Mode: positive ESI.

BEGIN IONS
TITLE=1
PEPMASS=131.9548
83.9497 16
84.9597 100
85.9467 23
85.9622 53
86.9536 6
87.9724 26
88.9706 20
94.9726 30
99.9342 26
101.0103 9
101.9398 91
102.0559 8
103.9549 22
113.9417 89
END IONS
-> Reads as inorganic or metal-containing ion. Confidence 0.80. It comes off at 46 s.

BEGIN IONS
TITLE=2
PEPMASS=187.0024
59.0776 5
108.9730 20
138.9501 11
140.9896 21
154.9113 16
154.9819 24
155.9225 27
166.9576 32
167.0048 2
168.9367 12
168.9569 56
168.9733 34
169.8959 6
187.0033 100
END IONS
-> Reads as inorganic or metal-containing ion. Confidence 0.65. It comes off at 54 s.

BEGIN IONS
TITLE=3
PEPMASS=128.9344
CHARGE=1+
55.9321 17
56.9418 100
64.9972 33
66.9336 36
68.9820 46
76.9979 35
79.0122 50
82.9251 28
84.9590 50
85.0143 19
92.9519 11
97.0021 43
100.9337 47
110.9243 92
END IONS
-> Reads as inorganic or metal-containing ion. Confidence 0.65. It comes off at 63 s.

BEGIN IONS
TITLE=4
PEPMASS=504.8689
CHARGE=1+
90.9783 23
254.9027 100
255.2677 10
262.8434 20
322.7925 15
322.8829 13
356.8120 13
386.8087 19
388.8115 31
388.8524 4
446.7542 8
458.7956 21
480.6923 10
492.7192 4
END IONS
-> Reads as inorganic or metal-containing ion. Confidence 0.65. It comes off at 69 s.

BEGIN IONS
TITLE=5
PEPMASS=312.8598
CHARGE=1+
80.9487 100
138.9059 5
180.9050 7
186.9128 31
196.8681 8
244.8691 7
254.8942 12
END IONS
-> Reads as inorganic or metal-containing ion. This scan alone may not settle the call. Confidence 0.75. It comes off at 69 s.

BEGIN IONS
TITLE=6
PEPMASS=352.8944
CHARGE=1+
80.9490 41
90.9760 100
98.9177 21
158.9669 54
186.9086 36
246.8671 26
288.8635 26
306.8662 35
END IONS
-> Reads as inorganic or metal-containing ion. Confidence 0.80. It comes off at 70 s.

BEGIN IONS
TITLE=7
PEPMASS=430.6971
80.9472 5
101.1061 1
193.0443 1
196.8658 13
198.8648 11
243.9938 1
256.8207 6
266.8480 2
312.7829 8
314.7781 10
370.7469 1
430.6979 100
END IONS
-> Reads as inorganic or metal-containing ion. Confidence 0.80. It comes off at 74 s.

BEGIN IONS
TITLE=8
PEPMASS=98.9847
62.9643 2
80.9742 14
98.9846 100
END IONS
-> Reads as inorganic or metal-containing ion. This scan alone may not settle the call. Confidence 0.78. It comes off at 78 s.

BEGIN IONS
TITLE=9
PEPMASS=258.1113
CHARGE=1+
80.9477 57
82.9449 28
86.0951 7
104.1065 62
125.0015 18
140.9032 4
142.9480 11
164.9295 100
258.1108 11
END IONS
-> The ion is C8H21NO6P+. This scan alone may not settle the call. Much of the strong signal is not assigned to this ion. It comes off at 78 s.

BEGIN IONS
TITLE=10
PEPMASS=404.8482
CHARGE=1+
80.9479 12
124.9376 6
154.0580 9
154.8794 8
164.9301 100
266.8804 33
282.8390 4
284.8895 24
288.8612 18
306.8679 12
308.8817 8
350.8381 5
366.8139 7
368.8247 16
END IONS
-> Reads as inorganic or metal-containing ion. Confidence 0.80. It comes off at 84 s.

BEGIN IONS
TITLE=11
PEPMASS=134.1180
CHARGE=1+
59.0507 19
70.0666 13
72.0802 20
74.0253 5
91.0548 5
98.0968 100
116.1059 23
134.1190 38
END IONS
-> C6H16NO2+; most likely C6H15NO2 as [M+H]+. No structure assigned. This scan alone may not settle the call. Confidence 0.93. It comes off at 89 s.
Peaks:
  72.0802 = C4H10N+ (loss of C2H6O2)
  98.0968 = C6H12N+ (loss of 2 H2O)
  134.1190 = C6H16NO2+ (precursor)

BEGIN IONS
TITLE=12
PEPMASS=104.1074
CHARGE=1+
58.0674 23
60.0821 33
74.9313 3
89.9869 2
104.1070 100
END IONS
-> The ion is C5H14NO+. It comes off at 109 s.

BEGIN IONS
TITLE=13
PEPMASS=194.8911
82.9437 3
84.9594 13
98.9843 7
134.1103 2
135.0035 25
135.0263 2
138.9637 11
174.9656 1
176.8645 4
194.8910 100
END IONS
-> Reads as inorganic or metal-containing ion. Confidence 0.65. It comes off at 110 s.

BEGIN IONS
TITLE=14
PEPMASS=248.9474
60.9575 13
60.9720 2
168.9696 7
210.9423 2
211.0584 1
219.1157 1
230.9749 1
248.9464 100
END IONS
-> Reads as inorganic or metal-containing ion. Confidence 0.65. It comes off at 123 s.

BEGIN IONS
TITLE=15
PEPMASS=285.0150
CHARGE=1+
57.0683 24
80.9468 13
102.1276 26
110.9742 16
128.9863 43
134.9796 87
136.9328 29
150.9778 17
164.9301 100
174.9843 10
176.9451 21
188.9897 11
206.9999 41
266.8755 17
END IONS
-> Reads as inorganic or metal-containing ion. Confidence 0.65. It comes off at 123 s.

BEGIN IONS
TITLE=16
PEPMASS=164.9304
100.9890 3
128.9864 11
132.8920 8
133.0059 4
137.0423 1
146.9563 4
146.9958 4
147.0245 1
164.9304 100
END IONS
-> Reads as inorganic or metal-containing ion. Confidence 0.80. It comes off at 129 s.

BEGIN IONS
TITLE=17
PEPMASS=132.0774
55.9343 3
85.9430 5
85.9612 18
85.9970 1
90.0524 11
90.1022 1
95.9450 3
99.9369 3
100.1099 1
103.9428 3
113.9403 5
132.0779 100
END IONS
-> Tentative composition C4H10N3O2+. It comes off at 130 s.

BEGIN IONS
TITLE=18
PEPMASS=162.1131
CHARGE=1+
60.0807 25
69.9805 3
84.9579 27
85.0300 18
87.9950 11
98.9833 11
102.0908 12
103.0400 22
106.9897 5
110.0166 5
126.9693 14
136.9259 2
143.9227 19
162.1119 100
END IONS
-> The ion is C7H16NO3+. It comes off at 136 s.

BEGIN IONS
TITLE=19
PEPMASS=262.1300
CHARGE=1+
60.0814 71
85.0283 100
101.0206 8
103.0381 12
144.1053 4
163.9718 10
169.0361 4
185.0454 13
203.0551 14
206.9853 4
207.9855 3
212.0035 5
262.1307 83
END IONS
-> C11H20NO6+; most likely C11H19NO6 as [M+H]+. No structure assigned. This scan alone may not settle the call. Confidence 0.76. It comes off at 147 s.
Peaks:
  60.0814 = C3H10N+
  85.0283 = C4H5O2+ (loss of C7H15NO4)
  185.0454 = C8H9O5+ (loss of C3H11NO)
  203.0551 = C8H11O6+ (loss of C3H9N)
  262.1307 = C11H20NO6+ (precursor)

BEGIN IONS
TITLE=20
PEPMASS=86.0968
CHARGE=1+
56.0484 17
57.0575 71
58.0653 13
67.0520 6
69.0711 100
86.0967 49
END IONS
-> The ion is C5H12N+. This scan alone may not settle the call. It comes off at 165 s.

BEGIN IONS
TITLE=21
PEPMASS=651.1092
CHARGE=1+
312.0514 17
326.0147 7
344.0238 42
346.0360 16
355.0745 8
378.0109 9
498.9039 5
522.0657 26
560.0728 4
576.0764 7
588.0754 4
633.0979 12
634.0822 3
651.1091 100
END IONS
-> Losses from the precursor: H2O to 633.0979, C2H5NO2 to 576.0764, C5H7NO3 to 522.0657. It comes off at 172 s.

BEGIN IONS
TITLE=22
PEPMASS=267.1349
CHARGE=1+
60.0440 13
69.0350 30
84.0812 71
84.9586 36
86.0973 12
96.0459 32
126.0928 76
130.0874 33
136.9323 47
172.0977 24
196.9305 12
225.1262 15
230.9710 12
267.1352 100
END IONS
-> Unknown. It comes off at 181 s.

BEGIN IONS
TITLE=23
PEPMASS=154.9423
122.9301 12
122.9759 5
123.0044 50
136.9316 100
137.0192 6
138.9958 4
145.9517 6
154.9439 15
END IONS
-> Reads as inorganic or metal-containing ion. This scan alone may not settle the call. Confidence 0.78. It comes off at 183 s.

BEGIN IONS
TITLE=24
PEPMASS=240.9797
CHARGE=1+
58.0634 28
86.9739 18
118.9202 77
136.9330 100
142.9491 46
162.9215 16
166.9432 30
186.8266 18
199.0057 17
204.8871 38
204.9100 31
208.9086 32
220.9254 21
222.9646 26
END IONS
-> Reads as inorganic or metal-containing ion. Confidence 0.65. It comes off at 184 s.

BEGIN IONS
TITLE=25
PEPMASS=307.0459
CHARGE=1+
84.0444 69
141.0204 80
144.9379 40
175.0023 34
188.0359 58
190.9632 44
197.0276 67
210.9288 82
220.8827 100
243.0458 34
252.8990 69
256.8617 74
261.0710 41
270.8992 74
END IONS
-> Losses from the precursor: C5H8O4 to 175.0023. It comes off at 211 s.

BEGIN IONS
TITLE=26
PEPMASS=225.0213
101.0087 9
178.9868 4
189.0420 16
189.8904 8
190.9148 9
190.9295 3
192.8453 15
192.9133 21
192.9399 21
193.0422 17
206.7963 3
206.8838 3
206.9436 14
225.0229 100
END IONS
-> Reads as inorganic or metal-containing ion. Confidence 0.65. It comes off at 219 s.

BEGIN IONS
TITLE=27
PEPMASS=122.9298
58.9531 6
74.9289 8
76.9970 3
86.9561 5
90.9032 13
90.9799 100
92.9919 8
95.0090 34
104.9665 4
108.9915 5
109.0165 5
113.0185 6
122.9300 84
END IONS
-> Reads as inorganic or metal-containing ion. Confidence 0.80. It comes off at 234 s.

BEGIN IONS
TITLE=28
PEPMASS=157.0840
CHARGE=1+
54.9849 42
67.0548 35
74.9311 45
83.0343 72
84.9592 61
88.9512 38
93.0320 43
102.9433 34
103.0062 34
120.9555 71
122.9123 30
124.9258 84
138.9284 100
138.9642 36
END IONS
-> Not annotated. It comes off at 248 s.

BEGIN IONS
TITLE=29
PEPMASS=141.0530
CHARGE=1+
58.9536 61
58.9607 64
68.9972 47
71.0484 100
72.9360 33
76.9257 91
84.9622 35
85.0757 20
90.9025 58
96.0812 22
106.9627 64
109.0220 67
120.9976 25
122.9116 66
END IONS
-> Unassigned. It comes off at 275 s.

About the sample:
Organism: Mus musculus
Instrument: 6545 Q-TOF LC/MS
Latitude and longitude as deposited: 40.00 N, 83.02 W
Extract: chloroform-methanol-water (1:3:1)
Material: bronchoalveolar lavage fluid
Treatment: untreated control
Health: healthy
Project: Untargeted metabolomics of mice BALF (treatment of ARDS with EVs)
